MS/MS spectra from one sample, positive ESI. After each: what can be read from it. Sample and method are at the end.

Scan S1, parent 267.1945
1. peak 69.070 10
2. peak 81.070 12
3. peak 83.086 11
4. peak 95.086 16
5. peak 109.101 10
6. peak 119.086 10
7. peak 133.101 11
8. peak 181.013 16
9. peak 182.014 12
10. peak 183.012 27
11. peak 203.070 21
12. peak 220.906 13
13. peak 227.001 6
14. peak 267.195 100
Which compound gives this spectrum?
Best ion formula, uncertain: C16H27O3+. Elutes at 6.8 min.

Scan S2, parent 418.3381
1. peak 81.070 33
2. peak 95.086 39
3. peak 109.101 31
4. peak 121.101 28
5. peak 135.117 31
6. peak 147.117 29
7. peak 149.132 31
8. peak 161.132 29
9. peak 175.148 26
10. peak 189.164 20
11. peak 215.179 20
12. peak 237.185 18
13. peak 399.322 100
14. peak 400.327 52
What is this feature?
Composition C27H45O3+; not identified further. Class: Steroids and steroid derivatives. The selected precursor is its M+1 isotope peak. Elutes at 7.4 min.

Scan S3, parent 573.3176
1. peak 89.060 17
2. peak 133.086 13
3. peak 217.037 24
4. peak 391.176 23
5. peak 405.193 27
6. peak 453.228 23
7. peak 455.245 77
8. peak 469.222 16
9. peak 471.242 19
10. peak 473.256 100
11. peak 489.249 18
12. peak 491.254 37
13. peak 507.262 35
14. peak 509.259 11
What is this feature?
Small ions: 133.086 C6H13O3+, 89.060 C4H9O2+. Formula: undetermined. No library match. Elutes at 7.4 min.

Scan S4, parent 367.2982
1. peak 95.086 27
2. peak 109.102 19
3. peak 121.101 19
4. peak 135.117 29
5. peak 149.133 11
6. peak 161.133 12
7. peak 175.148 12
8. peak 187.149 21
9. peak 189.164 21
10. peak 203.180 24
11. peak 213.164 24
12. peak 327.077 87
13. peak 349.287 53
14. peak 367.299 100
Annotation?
Composition C26H39O+; not identified further. Class: Steroids and steroid derivatives. Elutes at 7.5 min.
Annotated peaks: 95.086 = C7H11+; 109.102 = C8H13+; 121.101 = C9H13+; 135.117 = C10H15+; 149.133 = C11H17+; 161.133 = C12H17+; 175.148 = C13H19+; 187.149 = C14H19+; 189.164 = C14H21+; 203.180 = C15H23+; 213.164 = C16H21+; 367.299 = C26H39O+ precursor

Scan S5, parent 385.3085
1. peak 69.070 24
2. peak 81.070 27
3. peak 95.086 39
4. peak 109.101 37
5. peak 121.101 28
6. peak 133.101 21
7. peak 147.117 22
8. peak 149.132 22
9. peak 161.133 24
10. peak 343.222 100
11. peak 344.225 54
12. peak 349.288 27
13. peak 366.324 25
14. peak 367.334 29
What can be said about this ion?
Composition C26H41O2+; not identified further. Elutes at 7.5 min.
Annotated peaks: 69.070 = C5H9+; 81.070 = C6H9+; 95.086 = C7H11+; 109.101 = C8H13+; 121.101 = C9H13+; 133.101 = C10H13+; 147.117 = C11H15+; 149.132 = C11H17+; 161.133 = C12H17+; 349.288 = C26H37+ (2 H2O lost)

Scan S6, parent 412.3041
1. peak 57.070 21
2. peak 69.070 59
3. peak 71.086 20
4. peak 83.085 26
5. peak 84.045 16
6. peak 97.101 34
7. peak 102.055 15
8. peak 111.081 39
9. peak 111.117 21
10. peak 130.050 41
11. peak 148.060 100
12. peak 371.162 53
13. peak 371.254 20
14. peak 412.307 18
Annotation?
C23H42NO5+; most likely C23H41NO5 as [M+H]+. No structure assigned. Class: Carboxylic acids and derivatives. Elutes at 7.6 min.
Annotated peaks: 57.070 = C4H9+; 69.070 = C5H9+; 71.086 = C5H11+; 83.085 = C6H11+; 84.045 = C4H6NO+; 97.101 = C7H13+; 102.055 = C4H8NO2+; 111.081 = C7H11O+; 111.117 = C8H15+; 130.050 = C5H8NO3+; 148.060 = C5H10NO4+; 412.307 = C23H42NO5+ precursor

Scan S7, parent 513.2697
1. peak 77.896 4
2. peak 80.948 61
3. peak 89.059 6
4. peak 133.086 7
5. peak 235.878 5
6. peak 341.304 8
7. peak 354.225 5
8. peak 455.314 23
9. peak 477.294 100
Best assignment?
Neutral losses: HCl to 477.294. Small ions: 133.086 C6H13O3+, 89.059 C4H9O2+. Formula: undetermined. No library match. Elutes at 7.9 min.

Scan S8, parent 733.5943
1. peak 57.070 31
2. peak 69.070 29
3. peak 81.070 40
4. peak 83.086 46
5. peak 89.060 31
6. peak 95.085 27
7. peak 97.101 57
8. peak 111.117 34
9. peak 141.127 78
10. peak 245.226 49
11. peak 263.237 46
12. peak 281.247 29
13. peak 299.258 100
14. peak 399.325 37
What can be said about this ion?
Small ions: 141.127 C9H17O+, 111.117 C8H15+, 97.101 C7H13+, 95.085 C7H11+, 89.060 C4H9O2+, 83.086 C6H11+, 81.070 C6H9+, 69.070 C5H9+, 57.070 C4H9+. Formula: undetermined. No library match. Elutes at 7.9 min.

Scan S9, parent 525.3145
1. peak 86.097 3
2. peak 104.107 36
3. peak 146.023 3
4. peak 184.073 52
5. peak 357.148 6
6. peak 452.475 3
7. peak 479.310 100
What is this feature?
Neutral losses: CH2O2 to 479.310. Formula candidates: C27H45N2O8+ 0.84. The first would be C27H44N2O8 as [M+H]+. Under C27H45N2O8+: peaks explained: 479.310 C26H43N2O6+, 104.107 C5H14NO+. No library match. Elutes at 7.9 min.

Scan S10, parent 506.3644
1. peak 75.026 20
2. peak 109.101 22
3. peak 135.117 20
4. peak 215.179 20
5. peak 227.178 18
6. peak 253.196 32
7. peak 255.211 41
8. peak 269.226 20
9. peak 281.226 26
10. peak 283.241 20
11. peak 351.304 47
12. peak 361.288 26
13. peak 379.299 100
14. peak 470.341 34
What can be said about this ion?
Formula candidates: C30H52NO3S+ 0.69. The first would be C30H51NO3S as [M+H]+. Under C30H52NO3S+: fragment formulas: 379.299 C27H39O+, 361.288 C27H37+, 351.304 C26H39+, 283.241 C21H31+, 281.226 C21H29+, 269.226 C20H29+, 255.211 C19H27+, 253.196 C19H25+, 215.179 C16H23+, 135.117 C10H15+, 109.101 C8H13+, 75.026 C3H7S+. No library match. Elutes at 8.0 min.

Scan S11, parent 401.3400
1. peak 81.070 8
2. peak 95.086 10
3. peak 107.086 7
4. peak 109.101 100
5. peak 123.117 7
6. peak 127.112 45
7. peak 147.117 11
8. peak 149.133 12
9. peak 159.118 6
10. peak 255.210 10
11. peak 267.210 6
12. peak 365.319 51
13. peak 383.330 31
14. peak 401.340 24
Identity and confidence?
C27H45O2+; most likely C27H44O2 as [M+H]+. No structure assigned. Class: Steroids and steroid derivatives. Elutes at 8.1 min.
Annotated peaks: 81.070 = C6H9+; 95.086 = C7H11+; 107.086 = C8H11+; 109.101 = C8H13+; 123.117 = C9H15+; 127.112 = C8H15O+; 147.117 = C11H15+; 149.133 = C11H17+; 255.210 = C19H27+; 383.330 = C27H43O+ (H2O lost); 401.340 = C27H45O2+ precursor
Ranked candidates for C27H44O2 [M+H]+: CC(C)=CCCC(C)(O)C1CCC2C3CC=C4CC(O)CCC4(C)C3CCC21C, p=0.10; 25-epoxycholesterol, CC(CCC1OC1(C)C)C1CCC2C3CC=C4CC(O)CCC4(C)C3CCC12C, p=0.08; 24-oxocholesterol (LMST01010133), CC(C)C(=O)CCC(C)C1CCC2C3CC=C4CC(O)CCC4(C)C3CCC12C, p=0.08; CC(=CCCC(C)(C)O)C1CCC2C3CC=C4CC(O)CCC4(C)C3CCC12C, p=0.07; CC(C)=CCCC(C)(O)C1C(O)CC2C3CC=C4CCCCC4(C)C3CCC21C, p=0.05; none of these, p=0.62

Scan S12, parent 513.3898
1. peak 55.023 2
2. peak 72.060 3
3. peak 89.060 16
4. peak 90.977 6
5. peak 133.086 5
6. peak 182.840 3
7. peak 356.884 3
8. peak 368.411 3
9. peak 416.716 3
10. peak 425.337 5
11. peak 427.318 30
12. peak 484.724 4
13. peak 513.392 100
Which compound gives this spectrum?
Small ions: 133.086 C6H13O3+, 89.060 C4H9O2+. Formula: undetermined. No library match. Elutes at 8.2 min.

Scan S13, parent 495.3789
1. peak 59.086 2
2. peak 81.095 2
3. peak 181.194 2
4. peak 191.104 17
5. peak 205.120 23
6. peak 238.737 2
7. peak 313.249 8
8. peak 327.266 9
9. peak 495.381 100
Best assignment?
Formula candidates: C31H52NaO3+ 0.27. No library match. Elutes at 9.0 min.

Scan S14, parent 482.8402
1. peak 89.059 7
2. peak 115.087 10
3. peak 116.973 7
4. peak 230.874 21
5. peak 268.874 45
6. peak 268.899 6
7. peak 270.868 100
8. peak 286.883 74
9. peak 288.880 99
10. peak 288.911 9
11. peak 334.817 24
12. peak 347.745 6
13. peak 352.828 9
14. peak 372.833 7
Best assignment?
Likely inorganic or metal-containing ion. Elutes at 12.0 min.

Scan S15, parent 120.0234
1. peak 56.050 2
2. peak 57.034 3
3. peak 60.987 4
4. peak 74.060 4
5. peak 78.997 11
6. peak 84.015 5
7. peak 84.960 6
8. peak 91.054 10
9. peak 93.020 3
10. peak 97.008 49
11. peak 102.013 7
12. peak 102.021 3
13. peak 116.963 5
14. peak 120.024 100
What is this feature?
Neutral losses: H2O to 102.013. Small ions: 57.034 C3H5O+. Formula: undetermined. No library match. Elutes at 15.0 min.

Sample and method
Source: Felis chaus
Instrument: Q Exactive
Preparation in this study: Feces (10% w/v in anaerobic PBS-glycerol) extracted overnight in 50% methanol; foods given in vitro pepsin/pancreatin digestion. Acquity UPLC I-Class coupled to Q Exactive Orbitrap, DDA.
Method: LC-MS/MS, Q Exactive, DDA
Material: feces
Extract: 50% methanol
Dataset: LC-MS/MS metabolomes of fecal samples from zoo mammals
Tags: Feces
Accession: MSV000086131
